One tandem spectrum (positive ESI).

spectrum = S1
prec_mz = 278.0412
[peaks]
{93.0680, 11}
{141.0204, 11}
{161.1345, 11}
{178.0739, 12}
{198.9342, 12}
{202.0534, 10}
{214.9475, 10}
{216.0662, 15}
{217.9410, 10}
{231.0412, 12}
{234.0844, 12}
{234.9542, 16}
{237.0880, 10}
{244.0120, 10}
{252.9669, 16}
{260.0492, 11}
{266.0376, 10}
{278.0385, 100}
Tentative composition C9H10ClN5NaO2+. A better scan would help confirm this. RT = 142 s

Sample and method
Source: Citrus sinensis
Mass spectrometer: maXis 4G
Preparation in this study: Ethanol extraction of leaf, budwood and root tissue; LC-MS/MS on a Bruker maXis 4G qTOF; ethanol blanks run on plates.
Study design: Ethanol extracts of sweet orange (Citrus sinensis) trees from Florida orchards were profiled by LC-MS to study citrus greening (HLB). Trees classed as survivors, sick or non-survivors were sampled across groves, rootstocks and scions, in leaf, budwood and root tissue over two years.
Run details: strain: Ruby Red scion; disease rating: 4; genotype: rootstock 897 (Cleo x Flying Dragon Trifoliate); extract: ethanol; health: Sick; material: Roots; setting: orchard grove
Study: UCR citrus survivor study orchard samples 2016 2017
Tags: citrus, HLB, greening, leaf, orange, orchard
